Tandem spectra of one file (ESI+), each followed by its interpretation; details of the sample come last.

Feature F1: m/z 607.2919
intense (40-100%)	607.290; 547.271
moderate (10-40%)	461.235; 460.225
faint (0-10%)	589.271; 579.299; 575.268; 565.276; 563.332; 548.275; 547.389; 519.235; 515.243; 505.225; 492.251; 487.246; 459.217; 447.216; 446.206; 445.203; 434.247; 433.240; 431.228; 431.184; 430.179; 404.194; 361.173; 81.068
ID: Best ion formula, uncertain: C36H39N4O5+. Likely class: Tetrapyrroles and derivatives. (p = 0.55). Elutes at 350 s.
Ranked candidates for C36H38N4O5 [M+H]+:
  C=Cc1c(C)c2cc3nc(c4c5[nH]c(cc6nc(cc1[nH]2)C(C)=C6CC)c(C)c5=C(O)C4C(=O)OC)C(CCC(=O)OC)C=3C 0.05
  C=CC1=C(C)c2cc3nc(c4c5[nH]c(cc6[nH]c(cc1n2)c(C)c6CC)c(C)c5C(=O)OC(=O)C4)C(CCCOC(C)=O)C3C 0.05
  none of these 0.90
Assigned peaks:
  607.290 = precursor
  547.271 = C34H35N4O3+ loss of C2H4O2
  519.235 = C32H31N4O3+ loss of C4H8O2
  461.235 = C32H31NO2+•
  460.225 = C32H30NO2+
  446.206 = C26H28N3O4+

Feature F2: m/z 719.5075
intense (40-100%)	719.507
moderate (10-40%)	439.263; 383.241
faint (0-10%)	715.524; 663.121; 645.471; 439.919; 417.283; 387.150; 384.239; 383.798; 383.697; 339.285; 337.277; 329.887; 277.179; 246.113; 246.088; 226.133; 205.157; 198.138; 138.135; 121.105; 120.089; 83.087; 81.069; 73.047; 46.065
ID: Best ion formula, uncertain: C40H72NaO9+. Another ion of the same compound would help confirm this. (p = 0.78). Elutes at 366 s.
Assigned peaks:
  719.507 = precursor
  439.263 = C22H40NaO7+
  339.285 = C19H40NaO3+
  277.179 = C17H25O3+
  246.088 = C14H14O4+•
  226.133 = C14H19NaO+•
  205.157 = C14H21O+
  81.069 = C6H9+

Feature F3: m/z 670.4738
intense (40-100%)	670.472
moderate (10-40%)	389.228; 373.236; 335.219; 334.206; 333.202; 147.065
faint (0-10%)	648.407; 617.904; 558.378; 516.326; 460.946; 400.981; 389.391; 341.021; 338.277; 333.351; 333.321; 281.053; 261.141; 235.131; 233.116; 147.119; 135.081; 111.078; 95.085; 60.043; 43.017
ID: By mass alone: 135.081 C9H11O+, 95.085 C7H11+. Elutes at 374 s.

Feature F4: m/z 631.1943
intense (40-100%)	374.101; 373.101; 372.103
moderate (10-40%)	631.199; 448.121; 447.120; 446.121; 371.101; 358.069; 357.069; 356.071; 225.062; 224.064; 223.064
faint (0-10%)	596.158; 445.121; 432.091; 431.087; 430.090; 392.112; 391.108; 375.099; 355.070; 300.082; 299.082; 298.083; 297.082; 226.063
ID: Reads as siloxane background ion. A better scan would help confirm this. (p = 0.93). Elutes at 360 s.

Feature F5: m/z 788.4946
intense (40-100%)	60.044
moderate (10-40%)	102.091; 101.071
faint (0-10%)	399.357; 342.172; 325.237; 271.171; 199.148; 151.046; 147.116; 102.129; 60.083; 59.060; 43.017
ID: By mass alone: 102.091 C5H12NO+, 101.071 C4H9N2O+, 60.044 C2H6NO+. Elutes at 354 s.

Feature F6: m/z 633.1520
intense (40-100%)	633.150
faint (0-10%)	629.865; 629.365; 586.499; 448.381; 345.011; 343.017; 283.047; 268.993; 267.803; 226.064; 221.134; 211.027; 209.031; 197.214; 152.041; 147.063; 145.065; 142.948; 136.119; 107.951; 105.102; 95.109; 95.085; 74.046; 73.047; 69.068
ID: By mass alone: 105.102 C4H13N2O+, 95.085 C7H11+. Elutes at 363 s.

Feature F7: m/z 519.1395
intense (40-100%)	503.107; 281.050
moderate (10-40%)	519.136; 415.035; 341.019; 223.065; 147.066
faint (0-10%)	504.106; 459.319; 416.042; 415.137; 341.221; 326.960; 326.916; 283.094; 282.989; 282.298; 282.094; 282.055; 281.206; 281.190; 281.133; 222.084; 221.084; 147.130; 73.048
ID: Reads as siloxane background ion. (p = 0.95). Elutes at 378 s.

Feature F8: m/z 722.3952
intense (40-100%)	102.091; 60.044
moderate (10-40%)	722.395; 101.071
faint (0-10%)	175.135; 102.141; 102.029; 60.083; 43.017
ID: By mass alone: 102.091 C5H12NO+, 101.071 C4H9N2O+, 60.044 C2H6NO+. Elutes at 369 s.

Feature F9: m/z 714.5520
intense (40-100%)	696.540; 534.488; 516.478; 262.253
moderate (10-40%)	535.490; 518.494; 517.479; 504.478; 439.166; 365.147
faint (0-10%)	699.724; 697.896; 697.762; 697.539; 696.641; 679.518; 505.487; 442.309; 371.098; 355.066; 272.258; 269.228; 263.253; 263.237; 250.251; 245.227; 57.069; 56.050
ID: A weak lead: HexCer 34:2;O3, C40H75NO9, [M+H]+. (p = 0.59). Elutes at 372 s.
Assigned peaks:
  696.540 = C40H74NO8+ loss of H2O
  534.488 = C34H64NO3+
  518.494 = C34H64NO2+
  516.478 = C34H62NO2+
  504.478 = C33H62NO2+
  57.069 = C4H9+
  56.050 = C3H6N+

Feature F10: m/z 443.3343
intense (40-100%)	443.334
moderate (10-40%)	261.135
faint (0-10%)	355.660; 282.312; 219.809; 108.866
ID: Best ion formula, uncertain: C23H48NaO6+. A better scan would help confirm this. Elutes at 377 s.

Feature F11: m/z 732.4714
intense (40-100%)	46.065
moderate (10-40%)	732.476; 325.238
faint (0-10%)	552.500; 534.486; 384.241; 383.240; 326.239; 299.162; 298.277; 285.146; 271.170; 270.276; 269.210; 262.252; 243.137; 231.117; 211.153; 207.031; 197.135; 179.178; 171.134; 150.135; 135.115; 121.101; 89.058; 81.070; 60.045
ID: By mass alone: 60.045 C2H6NO+, 46.065 C2H8N+. Elutes at 354 s.

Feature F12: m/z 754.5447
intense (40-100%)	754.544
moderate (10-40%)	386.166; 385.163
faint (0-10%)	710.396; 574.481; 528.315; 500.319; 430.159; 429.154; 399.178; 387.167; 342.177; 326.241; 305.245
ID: The ion is C40H77NNaO10+. Another ion of the same compound would help confirm this. Elutes at 340 s.

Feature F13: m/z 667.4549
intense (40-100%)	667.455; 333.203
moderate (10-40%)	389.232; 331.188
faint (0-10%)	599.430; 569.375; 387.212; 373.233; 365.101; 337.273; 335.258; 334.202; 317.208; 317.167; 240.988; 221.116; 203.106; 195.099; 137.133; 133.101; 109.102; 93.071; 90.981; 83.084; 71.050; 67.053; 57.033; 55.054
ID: By mass alone: 133.101 C10H13+, 67.053 C5H7+, 57.033 C3H5O+, 55.054 C4H7+. Elutes at 353 s.

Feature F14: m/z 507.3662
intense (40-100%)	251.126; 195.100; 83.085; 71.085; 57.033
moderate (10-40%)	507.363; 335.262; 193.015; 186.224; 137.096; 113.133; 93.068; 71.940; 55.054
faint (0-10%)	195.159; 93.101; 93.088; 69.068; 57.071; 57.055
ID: Best ion formula, uncertain: C28H52NaO6+. Elutes at 356 s.
Assigned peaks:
  507.363 = precursor
  251.126 = C14H19O4+
  195.100 = C11H15O3+
  137.096 = C9H13O+
  83.085 = C6H11+
  71.085 = C5H11+
  57.033 = C3H5O+
  55.054 = C4H7+

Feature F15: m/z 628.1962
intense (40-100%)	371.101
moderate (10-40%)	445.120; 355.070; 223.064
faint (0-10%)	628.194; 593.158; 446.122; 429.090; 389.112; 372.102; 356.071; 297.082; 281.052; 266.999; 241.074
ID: Reads as siloxane background ion. (p = 0.95). Elutes at 361 s.

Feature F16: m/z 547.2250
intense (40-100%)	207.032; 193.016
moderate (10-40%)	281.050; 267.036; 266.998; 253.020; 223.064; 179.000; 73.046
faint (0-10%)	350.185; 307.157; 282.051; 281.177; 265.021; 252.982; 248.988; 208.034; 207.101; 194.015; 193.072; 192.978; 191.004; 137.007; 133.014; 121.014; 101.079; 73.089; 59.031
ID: Reads as siloxane background ion. (p = 0.95). Elutes at 370 s.

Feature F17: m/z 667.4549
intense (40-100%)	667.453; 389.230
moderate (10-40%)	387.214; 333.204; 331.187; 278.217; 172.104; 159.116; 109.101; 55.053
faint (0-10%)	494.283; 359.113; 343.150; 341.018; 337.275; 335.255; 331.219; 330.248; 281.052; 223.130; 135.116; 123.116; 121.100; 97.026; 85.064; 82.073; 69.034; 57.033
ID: Best ion formula, uncertain: C34H68O10P+. Elutes at 380 s.
Assigned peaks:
  667.453 = precursor
  389.230 = C16H38O8P+
  387.214 = C16H36O8P+
  343.150 = C13H28O8P+
  335.255 = C21H35O3+
  333.204 = C20H29O4+
  331.187 = C13H32O7P+
  159.116 = C12H15+
  135.116 = C10H15+
  123.116 = C9H15+
  121.100 = C9H13+
  109.101 = C8H13+
  85.064 = C5H9O+
  69.034 = C4H5O+
  57.033 = C3H5O+

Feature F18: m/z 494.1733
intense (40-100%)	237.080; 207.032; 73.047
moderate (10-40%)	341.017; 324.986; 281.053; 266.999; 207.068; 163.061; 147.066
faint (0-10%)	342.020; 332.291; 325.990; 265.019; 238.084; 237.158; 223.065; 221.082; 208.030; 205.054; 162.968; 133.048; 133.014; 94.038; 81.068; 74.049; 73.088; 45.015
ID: Reads as siloxane background ion. (p = 0.95). Elutes at 339 s.

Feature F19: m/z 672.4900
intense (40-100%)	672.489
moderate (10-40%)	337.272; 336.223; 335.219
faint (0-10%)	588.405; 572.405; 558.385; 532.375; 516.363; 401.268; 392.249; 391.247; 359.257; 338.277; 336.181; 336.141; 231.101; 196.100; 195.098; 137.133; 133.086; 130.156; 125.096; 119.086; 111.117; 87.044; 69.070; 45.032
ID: By mass alone: 133.086 C6H13O3+, 125.096 C8H13O+, 87.044 C4H7O2+, 69.070 C5H9+. Elutes at 385 s.

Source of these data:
Species: Thapsia garganica
Preparation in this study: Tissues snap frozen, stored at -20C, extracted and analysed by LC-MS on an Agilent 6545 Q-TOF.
Study: Thapsia Chemical Defense
